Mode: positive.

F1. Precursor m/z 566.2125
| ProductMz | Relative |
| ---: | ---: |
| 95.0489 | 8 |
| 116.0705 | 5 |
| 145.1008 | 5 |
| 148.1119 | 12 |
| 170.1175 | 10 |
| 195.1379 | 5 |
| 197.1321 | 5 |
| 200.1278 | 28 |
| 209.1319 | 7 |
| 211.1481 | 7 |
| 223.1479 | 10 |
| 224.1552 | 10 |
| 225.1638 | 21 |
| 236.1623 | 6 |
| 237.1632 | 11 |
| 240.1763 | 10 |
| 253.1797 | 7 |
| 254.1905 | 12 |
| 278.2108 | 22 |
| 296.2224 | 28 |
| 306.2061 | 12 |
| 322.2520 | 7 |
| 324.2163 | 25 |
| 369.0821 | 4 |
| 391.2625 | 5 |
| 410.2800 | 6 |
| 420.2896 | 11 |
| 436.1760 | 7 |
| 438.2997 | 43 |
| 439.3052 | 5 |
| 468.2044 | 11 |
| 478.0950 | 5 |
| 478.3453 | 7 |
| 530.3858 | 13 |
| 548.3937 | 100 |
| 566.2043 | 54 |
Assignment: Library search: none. No confident formula. Small ions: 148.1119 C10H14N+, 116.0705 C5H10NO2+, 95.0489 C6H7O+. tR 8.3 min.

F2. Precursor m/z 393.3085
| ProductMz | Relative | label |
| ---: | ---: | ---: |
| 126.0522 | 61 | C4H9NNaO2+ |
| 146.9813 | 4 |  |
| 192.9868 | 4 |  |
| 268.2628 | 20 | C17H34NO+ loss of C4H8NNaO2 |
| 290.2448 | 97 | C17H33NNaO+ loss of C4H9NO2 |
| 291.2481 | 14 |  |
| 293.0754 | 10 |  |
| 335.3025 | 100 | C19H40N2NaO+ loss of C2H2O2 |
| 336.3058 | 19 |  |
| 393.3080 | 97 | precursor |
Assignment: [M+Na]+ of C21H42N2O3; probably Myristamidopropyl betaine, CCCCCCCCCCCCCC(=O)NCCC[N+](C)(C)CC(=O)[O-] or a near isomer. Class: Carboxylic acids and derivatives. tR 8.5 min.
Possible structures for C21H42N2O3 [M+Na]+ (probability): Myristamidopropyl betaine, CCCCCCCCCCCCCC(=O)NCCC[N+](C)(C)CC(=O)[O-] (73%); none of these (27%)

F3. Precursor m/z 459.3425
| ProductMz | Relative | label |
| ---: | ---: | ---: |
| 95.0856 | 3 |  |
| 109.0647 | 4 |  |
| 109.1012 | 4 |  |
| 121.1013 | 3 |  |
| 123.1171 | 3 |  |
| 133.1012 | 3 |  |
| 145.1015 | 3 |  |
| 149.0963 | 4 |  |
| 159.1172 | 3 |  |
| 161.0958 | 3 |  |
| 163.1120 | 3 |  |
| 179.1073 | 3 |  |
| 189.1273 | 4 |  |
| 206.1024 | 8 | C8H16NO5+ |
| 213.1283 | 3 |  |
| 229.1230 | 3 |  |
| 243.1385 | 3 |  |
| 245.1539 | 3 |  |
| 254.2470 | 100 | C16H32NO+ |
| 441.2620 | 3 |  |
Assignment: Best ion formula, uncertain: C24H47N2O6+. tR 8.7 min.
Possible structures for C24H46N2O6 [M+H]+ (probability): CCCCCCCCCCCCCC(=O)NCCN(CCOCCC(=O)O)CCC(=O)O (48%); none of these (52%)

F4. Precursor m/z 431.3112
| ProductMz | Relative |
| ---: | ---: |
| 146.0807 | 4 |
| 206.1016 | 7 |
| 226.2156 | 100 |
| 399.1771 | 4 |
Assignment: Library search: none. Tentative formulas, best first: C22H43N2O6+ (score 0.19, explains 40%). tR 8.0 min.

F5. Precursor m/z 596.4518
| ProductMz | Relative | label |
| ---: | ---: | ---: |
| 66.9944 | 5 |  |
| 94.0248 | 6 |  |
| 96.0365 | 6 |  |
| 104.1063 | 6 | C5H14NO+ |
| 130.0413 | 22 | C9H6O+• |
| 135.0796 | 16 | C9H11O+ |
| 137.0954 | 9 | C9H13O+ |
| 145.1014 | 9 | C11H13+ |
| 148.0521 | 12 | C9H8O2+• |
| 151.0249 | 6 |  |
| 156.1015 | 25 | C8H14NO2+ |
| 165.0909 | 6 | C10H13O2+ |
| 184.0730 | 24 | C9H12O4+• |
| 197.2249 | 5 | C14H29+ |
| 203.1060 | 8 | C13H15O2+ |
| 221.1172 | 5 | C13H17O3+ |
| 259.1349 | 7 |  |
| 266.2104 | 11 | C16H28NO2+ |
| 278.1416 | 6 |  |
| 284.2217 | 10 | C16H30NO3+ |
| 285.2409 | 6 | C17H33O3+ |
| 294.2067 | 12 |  |
| 295.2244 | 11 |  |
| 312.2164 | 44 | C17H30NO4+ |
| 324.2549 | 5 |  |
| 329.1129 | 10 |  |
| 376.7779 | 6 |  |
| 431.0573 | 12 |  |
| 472.2107 | 5 |  |
| 492.5109 | 6 |  |
| 500.4043 | 9 |  |
| 518.4136 | 7 |  |
| 542.4142 | 14 |  |
| 560.4301 | 54 | C34H58NO5+ loss of 2 H2O |
| 578.4414 | 91 |  |
| 596.4530 | 100 | precursor |
Assignment: Ion formula C34H62NO7+; adduct and structure open. tR 8.6 min.

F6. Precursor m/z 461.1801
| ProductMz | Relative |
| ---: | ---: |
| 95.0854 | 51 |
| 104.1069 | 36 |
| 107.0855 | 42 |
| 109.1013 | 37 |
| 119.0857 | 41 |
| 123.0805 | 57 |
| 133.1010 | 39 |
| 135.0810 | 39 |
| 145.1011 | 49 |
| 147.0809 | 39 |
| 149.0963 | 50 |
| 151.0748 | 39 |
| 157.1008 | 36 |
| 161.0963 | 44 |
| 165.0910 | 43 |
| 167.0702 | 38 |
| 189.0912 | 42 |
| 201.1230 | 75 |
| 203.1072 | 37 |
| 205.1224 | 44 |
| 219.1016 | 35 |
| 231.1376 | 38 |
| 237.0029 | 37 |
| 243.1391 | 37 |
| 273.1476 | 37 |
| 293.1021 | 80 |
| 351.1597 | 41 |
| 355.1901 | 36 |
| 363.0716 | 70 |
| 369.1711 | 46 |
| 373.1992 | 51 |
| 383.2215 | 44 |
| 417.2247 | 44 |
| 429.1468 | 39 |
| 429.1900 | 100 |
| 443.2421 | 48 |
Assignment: Best ion formula, uncertain: C24H29O9+. tR 8.2 min.

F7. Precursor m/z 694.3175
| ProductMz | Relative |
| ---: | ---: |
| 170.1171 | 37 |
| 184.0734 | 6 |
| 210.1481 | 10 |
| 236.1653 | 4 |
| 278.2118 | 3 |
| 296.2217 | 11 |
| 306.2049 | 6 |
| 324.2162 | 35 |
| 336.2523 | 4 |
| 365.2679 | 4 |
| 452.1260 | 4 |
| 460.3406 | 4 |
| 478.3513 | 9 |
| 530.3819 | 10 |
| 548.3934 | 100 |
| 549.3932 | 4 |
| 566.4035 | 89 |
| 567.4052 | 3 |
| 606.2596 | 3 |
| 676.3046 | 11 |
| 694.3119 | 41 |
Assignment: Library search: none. No confident formula. Neutral losses: H2O to 676.3046. Small ions: 170.1171 C9H16NO2+. tR 8.9 min.

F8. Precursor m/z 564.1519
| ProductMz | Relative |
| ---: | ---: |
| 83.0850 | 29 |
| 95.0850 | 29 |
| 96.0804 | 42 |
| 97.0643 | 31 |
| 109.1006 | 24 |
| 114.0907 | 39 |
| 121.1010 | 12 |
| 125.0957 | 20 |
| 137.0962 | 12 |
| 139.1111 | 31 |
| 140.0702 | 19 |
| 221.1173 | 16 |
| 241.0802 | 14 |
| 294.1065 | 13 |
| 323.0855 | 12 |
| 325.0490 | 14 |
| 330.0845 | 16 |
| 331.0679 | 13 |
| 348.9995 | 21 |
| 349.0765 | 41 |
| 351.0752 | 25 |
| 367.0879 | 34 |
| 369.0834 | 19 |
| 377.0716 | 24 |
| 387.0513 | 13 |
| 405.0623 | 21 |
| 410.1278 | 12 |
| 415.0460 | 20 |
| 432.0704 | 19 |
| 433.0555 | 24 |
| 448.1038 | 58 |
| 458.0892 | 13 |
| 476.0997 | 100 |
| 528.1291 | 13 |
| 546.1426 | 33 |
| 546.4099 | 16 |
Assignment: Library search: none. No confident formula. Neutral losses: 2 H2O to 528.1291. Small ions: 140.0702 C7H10NO2+, 139.1111 C9H15O+, 125.0957 C8H13O+, 121.1010 C9H13+, 114.0907 C6H12NO+, 109.1006 C8H13+, 97.0643 C6H9O+, 96.0804 C6H10N+, 95.0850 C7H11+, 83.0850 C6H11+. tR 8.3 min.

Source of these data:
Source given for the study: environmental samples
Mass spectrometer: LTQ Orbitrap Elite
Material: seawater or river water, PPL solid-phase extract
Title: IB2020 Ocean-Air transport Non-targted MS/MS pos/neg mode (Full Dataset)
